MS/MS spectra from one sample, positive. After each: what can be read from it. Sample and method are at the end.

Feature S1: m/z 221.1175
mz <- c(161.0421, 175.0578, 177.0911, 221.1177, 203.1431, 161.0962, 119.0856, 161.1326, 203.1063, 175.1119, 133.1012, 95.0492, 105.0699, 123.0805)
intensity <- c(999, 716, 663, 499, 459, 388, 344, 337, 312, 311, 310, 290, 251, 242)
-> Ion formula C13H17O3+; adduct and structure open. (p = 1.00). Retention 7.5 min.
Annotated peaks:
- 221.1177 = C13H17O3+ (precursor)
- 203.1063 = C13H15O2+ (H2O lost)
- 177.0911 = C11H13O2+ (C2H4O lost)
- 175.1119 = C12H15O+ (CH2O2 lost)
- 161.0962 = C11H13O+ (C2H4O2 lost)
- 133.1012 = C10H13+ (C3H4O3 lost)
- 123.0805 = C8H11O+ (C5H6O2 lost)
- 119.0856 = C9H11+
- 105.0699 = C8H9+
- 95.0492 = C6H7O+

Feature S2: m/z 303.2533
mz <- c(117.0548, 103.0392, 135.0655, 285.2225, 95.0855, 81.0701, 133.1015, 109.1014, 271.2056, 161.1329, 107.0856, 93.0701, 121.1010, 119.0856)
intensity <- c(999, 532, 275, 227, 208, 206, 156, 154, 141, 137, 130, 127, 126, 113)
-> Tentative composition C17H35O4+. A better scan would help confirm this. (p = 0.80). Retention 11.3 min.
Annotated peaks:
- 161.1329 = C12H17+
- 135.0655 = C5H11O4+
- 133.1015 = C10H13+
- 121.1010 = C9H13+
- 119.0856 = C9H11+
- 117.0548 = C5H9O3+
- 109.1014 = C8H13+
- 107.0856 = C8H11+
- 103.0392 = C4H7O3+
- 95.0855 = C7H11+
- 93.0701 = C7H9+
- 81.0701 = C6H9+

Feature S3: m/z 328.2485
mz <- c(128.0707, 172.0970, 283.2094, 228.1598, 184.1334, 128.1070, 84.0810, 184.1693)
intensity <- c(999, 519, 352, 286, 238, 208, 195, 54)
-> Likely formula C18H33NO4 ([M+H]+, ion C18H34NO4+). (p = 0.81). Retention 10.6 min.
Annotated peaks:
- 228.1598 = C12H22NO3+
- 184.1693 = C11H22NO+
- 184.1334 = C10H18NO2+
- 172.0970 = C8H14NO3+
- 128.1070 = C7H14NO+
- 128.0707 = C6H10NO2+
- 84.0810 = C5H10N+

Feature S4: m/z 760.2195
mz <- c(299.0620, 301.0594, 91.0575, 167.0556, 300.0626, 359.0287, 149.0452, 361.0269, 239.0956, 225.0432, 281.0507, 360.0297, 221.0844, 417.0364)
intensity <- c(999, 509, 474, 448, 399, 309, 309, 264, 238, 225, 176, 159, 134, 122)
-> No confident formula. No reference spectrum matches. Retention 12.6 min.

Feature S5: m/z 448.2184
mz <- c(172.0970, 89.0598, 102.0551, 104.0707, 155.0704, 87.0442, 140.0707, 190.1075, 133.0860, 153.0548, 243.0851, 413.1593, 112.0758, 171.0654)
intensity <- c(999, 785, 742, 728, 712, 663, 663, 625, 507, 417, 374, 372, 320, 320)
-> Tentative composition C20H34NO10+. This ion alone may not settle the call. (p = 0.55). Retention 6.7 min.
Annotated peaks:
- 190.1075 = C8H16NO4+
- 172.0970 = C8H14NO3+
- 171.0654 = C8H11O4+
- 155.0704 = C8H11O3+
- 153.0548 = C8H9O3+
- 140.0707 = C7H10NO2+
- 133.0860 = C6H13O3+
- 112.0758 = C6H10NO+
- 104.0707 = C4H10NO2+
- 102.0551 = C4H8NO2+
- 89.0598 = C4H9O2+
- 87.0442 = C4H7O2+

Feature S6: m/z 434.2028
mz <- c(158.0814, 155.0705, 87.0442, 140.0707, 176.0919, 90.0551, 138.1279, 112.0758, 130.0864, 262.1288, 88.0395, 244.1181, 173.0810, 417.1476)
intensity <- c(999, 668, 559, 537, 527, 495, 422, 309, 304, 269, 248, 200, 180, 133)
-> Tentative composition C19H32NO10+. (p = 0.56). Retention 5.8 min.
Annotated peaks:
- 262.1288 = C11H20NO6+
- 244.1181 = C11H18NO5+
- 176.0919 = C7H14NO4+
- 173.0810 = C8H13O4+
- 158.0814 = C7H12NO3+
- 155.0705 = C8H11O3+
- 140.0707 = C7H10NO2+
- 138.1279 = C9H16N+
- 130.0864 = C6H12NO2+
- 112.0758 = C6H10NO+
- 90.0551 = C3H8NO2+
- 88.0395 = C3H6NO2+
- 87.0442 = C4H7O2+

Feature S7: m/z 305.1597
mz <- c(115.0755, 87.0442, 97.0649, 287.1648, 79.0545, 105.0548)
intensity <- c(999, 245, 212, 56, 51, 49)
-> Likely formula C14H24O7 ([M+H]+, ion C14H25O7+). (p = 0.81). Retention 6.8 min.
Annotated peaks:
- 115.0755 = C6H11O2+
- 105.0548 = C4H9O3+
- 97.0649 = C6H9O+
- 87.0442 = C4H7O2+
- 79.0545 = C6H7+

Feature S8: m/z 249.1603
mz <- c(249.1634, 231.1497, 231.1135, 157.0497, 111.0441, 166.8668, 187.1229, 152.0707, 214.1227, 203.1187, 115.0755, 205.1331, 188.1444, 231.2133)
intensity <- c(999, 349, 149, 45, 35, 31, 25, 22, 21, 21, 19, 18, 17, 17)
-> Mass differences fit H2O to 231.1497. By mass alone: 152.0707 C8H10NO2+, 115.0755 C6H11O2+, 111.0441 C6H7O2+. No confident formula. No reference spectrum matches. Retention 0.7 min.

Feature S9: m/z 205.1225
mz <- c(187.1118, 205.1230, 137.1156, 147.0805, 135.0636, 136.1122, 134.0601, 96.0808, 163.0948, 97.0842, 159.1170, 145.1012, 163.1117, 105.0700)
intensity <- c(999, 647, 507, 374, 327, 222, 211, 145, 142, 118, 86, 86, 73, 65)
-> Ion formula C13H17O2+; adduct and structure open. Retention 8.8 min.

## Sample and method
Source given for the study: environmental samples
Mass spectrometer: Q Exactive
Study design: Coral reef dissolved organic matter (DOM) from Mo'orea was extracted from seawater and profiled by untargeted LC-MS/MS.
Setting: coral reef, Mo'orea
Material: seawater DOM (PPL extract)
Method: Q Exactive LC-MS/MS, PPL extract
Data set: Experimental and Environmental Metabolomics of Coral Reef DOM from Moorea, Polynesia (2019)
